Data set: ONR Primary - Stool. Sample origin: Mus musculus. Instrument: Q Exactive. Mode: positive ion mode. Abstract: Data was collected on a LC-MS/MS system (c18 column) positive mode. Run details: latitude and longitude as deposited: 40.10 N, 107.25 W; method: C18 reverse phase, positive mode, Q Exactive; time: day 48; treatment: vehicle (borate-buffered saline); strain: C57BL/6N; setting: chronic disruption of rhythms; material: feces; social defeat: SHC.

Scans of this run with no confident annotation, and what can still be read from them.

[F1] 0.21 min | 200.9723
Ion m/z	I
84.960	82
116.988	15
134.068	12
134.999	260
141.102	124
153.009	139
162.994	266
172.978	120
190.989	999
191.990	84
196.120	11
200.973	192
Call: Probably not a sample metabolite as such: magnesium adduct ion, MgC8H3NO2S+. Confidence 0.62.

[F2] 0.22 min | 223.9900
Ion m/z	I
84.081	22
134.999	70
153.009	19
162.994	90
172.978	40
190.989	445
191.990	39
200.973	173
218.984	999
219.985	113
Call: Likely metal adduct ion. Confidence 0.58.

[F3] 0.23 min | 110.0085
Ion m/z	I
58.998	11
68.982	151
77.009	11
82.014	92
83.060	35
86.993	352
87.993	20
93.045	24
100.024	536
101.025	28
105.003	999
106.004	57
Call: Probably not a sample metabolite as such: magnesium adduct ion, MgC3H4NO2+. Confidence 0.96.

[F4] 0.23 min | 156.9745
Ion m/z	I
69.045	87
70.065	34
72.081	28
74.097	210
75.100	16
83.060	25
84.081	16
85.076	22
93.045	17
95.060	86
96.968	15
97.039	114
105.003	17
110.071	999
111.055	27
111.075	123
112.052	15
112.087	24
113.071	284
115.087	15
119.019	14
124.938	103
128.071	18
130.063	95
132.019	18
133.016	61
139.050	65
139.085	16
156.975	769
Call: Unassigned.

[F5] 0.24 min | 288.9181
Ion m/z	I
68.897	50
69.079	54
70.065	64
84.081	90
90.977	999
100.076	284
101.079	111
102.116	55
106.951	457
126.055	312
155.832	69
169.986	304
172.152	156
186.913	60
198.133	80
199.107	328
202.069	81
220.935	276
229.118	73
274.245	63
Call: Likely inorganic or metal-containing ion. A better scan would help confirm this. Confidence 0.78.

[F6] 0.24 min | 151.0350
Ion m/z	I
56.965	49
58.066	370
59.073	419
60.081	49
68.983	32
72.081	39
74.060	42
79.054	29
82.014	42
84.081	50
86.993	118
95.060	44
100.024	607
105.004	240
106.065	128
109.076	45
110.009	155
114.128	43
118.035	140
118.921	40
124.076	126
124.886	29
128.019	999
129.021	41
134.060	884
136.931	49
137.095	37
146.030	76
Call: Probably not a sample metabolite as such: magnesium adduct ion, MgC5H7N2O2+. Confidence 0.65.

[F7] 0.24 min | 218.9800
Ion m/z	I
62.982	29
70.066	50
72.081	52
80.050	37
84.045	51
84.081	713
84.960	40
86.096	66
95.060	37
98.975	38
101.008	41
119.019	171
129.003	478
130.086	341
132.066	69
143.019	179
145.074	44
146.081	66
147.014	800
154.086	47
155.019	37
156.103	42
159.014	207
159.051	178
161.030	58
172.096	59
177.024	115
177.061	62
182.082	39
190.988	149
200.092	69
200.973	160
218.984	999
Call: Likely inorganic or metal-containing ion. A better scan would help confirm this. Confidence 0.78.

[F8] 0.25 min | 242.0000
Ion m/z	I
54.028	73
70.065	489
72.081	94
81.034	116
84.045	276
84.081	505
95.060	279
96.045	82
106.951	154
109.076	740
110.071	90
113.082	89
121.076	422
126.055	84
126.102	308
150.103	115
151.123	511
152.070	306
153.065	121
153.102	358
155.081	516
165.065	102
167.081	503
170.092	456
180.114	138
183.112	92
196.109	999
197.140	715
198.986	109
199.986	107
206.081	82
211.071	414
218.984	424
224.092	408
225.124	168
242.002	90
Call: Likely inorganic or metal-containing ion. A better scan would help confirm this. Confidence 0.76.

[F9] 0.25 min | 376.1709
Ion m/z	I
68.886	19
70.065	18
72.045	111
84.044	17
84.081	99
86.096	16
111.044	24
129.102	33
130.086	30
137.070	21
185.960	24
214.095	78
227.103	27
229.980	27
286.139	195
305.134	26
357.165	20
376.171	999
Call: Best ion formula, uncertain: C15H26N3O8+. A better scan would help confirm this. Confidence 0.76.
Peaks:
- 70.065 C4H8N+
- 72.045 C3H6NO+
- 84.044 C4H6NO+
- 84.081 C5H10N+
- 86.096 C5H12N+
- 111.044 C6H7O2+
- 129.102 C6H13N2O+
- 130.086 C6H12NO2+
- 137.070 C7H9N2O+
- 214.095 C9H14N2O4+•
- 227.103 C10H15N2O4+ (loss of C5H11NO4)
- 286.139 C12H20N3O5+ (loss of C3H6O3)
- 305.134 C12H21N2O7+ (loss of C3H5NO)
- 376.171 C15H26N3O8+ precursor

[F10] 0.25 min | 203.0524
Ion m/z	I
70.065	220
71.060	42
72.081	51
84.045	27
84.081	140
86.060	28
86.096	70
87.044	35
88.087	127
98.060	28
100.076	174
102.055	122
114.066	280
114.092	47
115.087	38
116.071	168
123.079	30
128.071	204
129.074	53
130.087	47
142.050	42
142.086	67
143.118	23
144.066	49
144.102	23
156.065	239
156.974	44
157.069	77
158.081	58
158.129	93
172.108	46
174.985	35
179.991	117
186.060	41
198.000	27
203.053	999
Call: Low-mass fragments fit 98.060 C5H8NO+, 87.044 C4H7O2+, 84.045 C4H6NO+, 71.060 C3H7N2+.

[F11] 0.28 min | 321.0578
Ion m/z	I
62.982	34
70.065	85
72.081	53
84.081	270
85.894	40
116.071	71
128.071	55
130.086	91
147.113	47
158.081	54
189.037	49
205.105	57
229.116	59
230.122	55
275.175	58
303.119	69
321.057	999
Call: Likely inorganic or metal-containing ion. A better scan would help confirm this. Confidence 0.78.

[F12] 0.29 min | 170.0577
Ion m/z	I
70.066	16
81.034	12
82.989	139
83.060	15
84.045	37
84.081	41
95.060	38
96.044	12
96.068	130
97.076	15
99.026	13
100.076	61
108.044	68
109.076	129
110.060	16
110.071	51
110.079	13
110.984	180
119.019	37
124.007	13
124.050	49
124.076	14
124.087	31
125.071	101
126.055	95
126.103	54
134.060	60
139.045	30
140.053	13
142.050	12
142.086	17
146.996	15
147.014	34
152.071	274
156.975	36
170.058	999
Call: Best ion formula, uncertain: C6H13KNO2+. Another ion of the same compound would help confirm this.

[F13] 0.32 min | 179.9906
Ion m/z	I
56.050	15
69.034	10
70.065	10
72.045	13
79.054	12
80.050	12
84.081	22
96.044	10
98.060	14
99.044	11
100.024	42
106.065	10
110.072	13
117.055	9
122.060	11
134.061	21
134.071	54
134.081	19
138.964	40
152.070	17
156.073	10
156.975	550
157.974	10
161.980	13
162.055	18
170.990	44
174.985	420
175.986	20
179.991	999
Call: Likely inorganic or metal-containing ion. Confidence 0.80.

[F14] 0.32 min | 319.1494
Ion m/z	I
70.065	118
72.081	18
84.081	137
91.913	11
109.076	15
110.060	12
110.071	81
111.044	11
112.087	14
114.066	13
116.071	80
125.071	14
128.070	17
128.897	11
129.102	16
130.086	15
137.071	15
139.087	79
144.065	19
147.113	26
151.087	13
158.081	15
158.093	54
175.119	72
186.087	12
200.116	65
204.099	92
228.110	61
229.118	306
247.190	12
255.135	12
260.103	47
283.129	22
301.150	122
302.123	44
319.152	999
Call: Neutral losses: NH3 to 302.123, C6H12O6 to 139.087, C8H13NO5 to 116.071. Low-mass fragments fit 147.113 C6H15N2O2+, 144.065 C6H10NO3+, 139.087 C7H11N2O+, 129.102 C6H13N2O+, 116.071 C5H10NO2+, 110.071 C5H8N3+, 109.076 C6H9N2+, 84.081 C5H10N+, 72.081 C4H10N+, 70.065 C4H8N+. Commonly read as 110.071 (histidine immonium), 84.081 (lysine or pipecolate immonium), 70.065 (proline immonium), though other structures fit.

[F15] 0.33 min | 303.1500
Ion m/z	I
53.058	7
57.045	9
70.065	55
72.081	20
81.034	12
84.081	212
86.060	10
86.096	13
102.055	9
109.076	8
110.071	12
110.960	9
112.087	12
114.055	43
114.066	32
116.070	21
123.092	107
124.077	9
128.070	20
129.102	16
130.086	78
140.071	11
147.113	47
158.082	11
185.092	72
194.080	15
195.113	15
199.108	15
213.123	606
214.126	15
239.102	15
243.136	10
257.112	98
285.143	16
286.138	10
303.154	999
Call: Low-mass fragments fit 147.113 C6H15N2O2+, 130.086 C6H12NO2+, 123.092 C7H11N2+, 114.066 C4H8N3O+, 114.055 C5H8NO2+, 84.081 C5H10N+, 70.065 C4H8N+. Commonly read as 84.081 (lysine or pipecolate immonium), though other structures fit.

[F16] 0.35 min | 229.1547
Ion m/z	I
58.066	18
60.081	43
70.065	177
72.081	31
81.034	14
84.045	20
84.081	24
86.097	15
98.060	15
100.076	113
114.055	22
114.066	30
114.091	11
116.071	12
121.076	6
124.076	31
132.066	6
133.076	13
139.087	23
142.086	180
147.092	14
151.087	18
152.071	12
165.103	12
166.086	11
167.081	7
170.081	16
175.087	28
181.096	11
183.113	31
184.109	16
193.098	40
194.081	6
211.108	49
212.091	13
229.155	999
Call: The ion is C11H21N2O3+. A better scan would help confirm this. Confidence 0.90.
Peaks:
- 58.066 C3H8N+ (loss of C8H13NO3)
- 60.081 C3H10N+ (loss of C8H11NO3)
- 70.065 C4H8N+ (loss of C7H13NO3)
- 72.081 C4H10N+ (loss of C7H11NO3)
- 81.034 C5H5O+ (loss of C6H16N2O2)
- 84.045 C4H6NO+ (loss of C7H15NO2)
- 84.081 C5H10N+ (loss of C6H11NO3)
- 86.097 C5H12N+ (loss of C6H9NO3)
- 98.060 C5H8NO+ (loss of C6H13NO2)
- 100.076 C5H10NO+ (loss of C6H11NO2)
- 114.055 C5H8NO2+ (loss of C6H13NO)
- 114.091 C6H12NO+ (loss of C5H9NO2)
- 116.071 C5H10NO2+ (loss of C6H11NO)
- 124.076 C7H10NO+ (loss of C4H11NO2)
- 133.076 C8H9N2+ (loss of C3H12O3)
- 139.087 C7H11N2O+ (loss of C4H10O2)
- 142.086 C7H12NO2+ (loss of C4H9NO)
- 147.092 C9H11N2+ (loss of C2H10O3)
- 151.087 C8H11N2O+ (loss of C3H10O2)
- 152.071 C8H10NO2+ (loss of C3H11NO)
- 165.103 C9H13N2O+ (loss of C2H8O2)
- 166.086 C9H12NO2+ (loss of C2H9NO)
- 170.081 C8H12NO3+ (loss of C3H9N)
- 181.096 C9H13N2O2+ (loss of C2H8O)
- 183.113 C9H15N2O2+ (loss of C2H6O)
- 229.155 C11H21N2O3+ precursor
